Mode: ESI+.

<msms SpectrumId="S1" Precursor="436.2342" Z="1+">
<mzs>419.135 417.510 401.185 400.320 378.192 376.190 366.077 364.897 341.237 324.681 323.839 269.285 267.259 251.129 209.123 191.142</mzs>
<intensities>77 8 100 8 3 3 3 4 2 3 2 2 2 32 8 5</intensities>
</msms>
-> The ion is C23H34NO7+. This scan alone may not settle the call. RT 181 s.

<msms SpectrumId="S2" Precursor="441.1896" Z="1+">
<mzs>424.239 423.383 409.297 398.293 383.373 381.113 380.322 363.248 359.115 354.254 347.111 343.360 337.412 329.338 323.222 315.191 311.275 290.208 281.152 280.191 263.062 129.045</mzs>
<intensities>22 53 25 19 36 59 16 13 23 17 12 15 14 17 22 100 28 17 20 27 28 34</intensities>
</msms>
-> Ion formula probably C23H30NaO7+. Another ion of the same compound would help confirm this. Some main peaks are unassigned, so the spectrum may be mixed. RT 181 s.

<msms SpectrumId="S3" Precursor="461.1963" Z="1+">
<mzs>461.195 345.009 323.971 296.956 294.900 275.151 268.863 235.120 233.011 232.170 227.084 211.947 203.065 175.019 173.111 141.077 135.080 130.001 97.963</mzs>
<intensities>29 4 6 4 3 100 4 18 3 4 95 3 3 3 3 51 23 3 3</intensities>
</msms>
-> Small ions: 141.077 C5H9N4O+, 135.080 C9H11O+. RT 192 s.

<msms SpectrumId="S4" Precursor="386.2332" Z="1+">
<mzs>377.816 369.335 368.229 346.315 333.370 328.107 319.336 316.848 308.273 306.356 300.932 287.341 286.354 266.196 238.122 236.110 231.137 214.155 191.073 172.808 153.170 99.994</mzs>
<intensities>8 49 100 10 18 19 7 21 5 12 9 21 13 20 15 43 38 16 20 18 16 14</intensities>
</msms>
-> Ion formula probably C23H32NO4+. Some main peaks are unassigned, so the spectrum may be mixed. RT 205 s.

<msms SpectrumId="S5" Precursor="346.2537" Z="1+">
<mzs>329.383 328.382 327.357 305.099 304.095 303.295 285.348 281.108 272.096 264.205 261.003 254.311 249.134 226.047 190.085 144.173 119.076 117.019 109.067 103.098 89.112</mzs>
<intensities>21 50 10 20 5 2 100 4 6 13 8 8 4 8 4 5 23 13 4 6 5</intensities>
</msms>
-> Small ions: 117.019 C4H5O4+, 103.098 C3H11N4+. RT 262 s.

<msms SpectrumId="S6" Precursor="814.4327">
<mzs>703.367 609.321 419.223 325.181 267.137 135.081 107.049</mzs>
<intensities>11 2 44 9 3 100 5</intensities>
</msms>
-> [M+NH4]+ of C51H56O8; best candidate, uncertain: CC(C)(c1ccc(O)cc1)c1ccc(OCC(O)COc2ccc(C(C)(C)c3ccc(OCC(O)COc4ccc(C(C)(C)c5ccc(O)cc5)cc4)cc3)cc2)cc1. Class: Benzene and substituted derivatives. RT 398 s.
Candidates for C51H56O8 [M+NH4]+, with the chance of each: CC(C)(c1ccc(O)cc1)c1ccc(OCC(O)COc2ccc(C(C)(C)c3ccc(OCC(O)COc4ccc(C(C)(C)c5ccc(O)cc5)cc4)cc3)cc2)cc1, p=0.59; other, p=0.41
Annotated peaks: 703.367: C48H49NO4+•; 419.223: C27H31O4+; 325.181: C21H25O3+; 135.081: C9H11O+; 107.049: C7H7O+

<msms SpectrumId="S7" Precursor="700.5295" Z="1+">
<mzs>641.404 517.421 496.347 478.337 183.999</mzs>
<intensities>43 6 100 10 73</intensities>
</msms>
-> Ion formula probably C39H75NO7P+. This scan alone may not settle the call. RT 959 s.

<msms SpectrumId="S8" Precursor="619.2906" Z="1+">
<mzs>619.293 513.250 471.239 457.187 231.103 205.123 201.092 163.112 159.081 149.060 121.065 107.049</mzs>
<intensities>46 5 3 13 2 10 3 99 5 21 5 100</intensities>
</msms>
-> Candidate ion formulas, none certain: C36H43O9+ 0.58. Top candidate: [M+H]+ of C36H42O9. Under C36H43O9+: main product ions: 513.250 C29H37O8+, 457.187 C25H29O8+, 205.123 C13H17O2+, 163.112 C11H15O+, 159.081 C11H11O+, 149.060 C9H9O2+, 121.065 C8H9O+, 107.049 C7H7O+. RT 1142 s.

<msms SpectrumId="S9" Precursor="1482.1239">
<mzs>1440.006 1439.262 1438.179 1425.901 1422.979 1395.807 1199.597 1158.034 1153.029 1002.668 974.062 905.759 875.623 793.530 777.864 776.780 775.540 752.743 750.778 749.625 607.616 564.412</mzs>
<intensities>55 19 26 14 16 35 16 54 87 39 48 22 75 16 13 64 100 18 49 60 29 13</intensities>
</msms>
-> The ion is C82H160N2NaO14P2+. Another ion of the same compound would help confirm this. Some main peaks are unassigned, so the spectrum may be mixed. RT 1390 s.

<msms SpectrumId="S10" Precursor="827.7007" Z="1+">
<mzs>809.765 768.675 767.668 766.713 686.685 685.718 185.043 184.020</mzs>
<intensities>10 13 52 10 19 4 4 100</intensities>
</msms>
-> Ion formula probably C48H96N2O6P+. This scan alone may not settle the call. RT 1436 s.

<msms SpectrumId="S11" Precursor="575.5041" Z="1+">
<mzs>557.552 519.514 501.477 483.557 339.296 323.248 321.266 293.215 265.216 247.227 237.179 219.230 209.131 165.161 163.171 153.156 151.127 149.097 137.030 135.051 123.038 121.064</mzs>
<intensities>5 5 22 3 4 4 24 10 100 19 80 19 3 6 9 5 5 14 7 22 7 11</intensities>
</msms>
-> Ion formula probably C37H67O4+. Some main peaks are unassigned, so the spectrum may be mixed. RT 1535 s.

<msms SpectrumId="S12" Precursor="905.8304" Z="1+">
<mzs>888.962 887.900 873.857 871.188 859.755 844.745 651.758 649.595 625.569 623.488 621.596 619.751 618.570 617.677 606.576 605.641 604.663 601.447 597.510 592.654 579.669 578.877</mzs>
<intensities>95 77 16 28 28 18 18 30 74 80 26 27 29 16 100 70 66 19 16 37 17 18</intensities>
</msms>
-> Ion formula probably C56H109N2O6+. Another ion of the same compound would help confirm this. RT 1709 s.

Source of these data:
Sample origin: Homo sapiens
MS platform: LTQ Orbitrap Velos
This injection: treatment: viral protein E plasmid; material: cells; time: 48 h; strain: HEK293T
Title: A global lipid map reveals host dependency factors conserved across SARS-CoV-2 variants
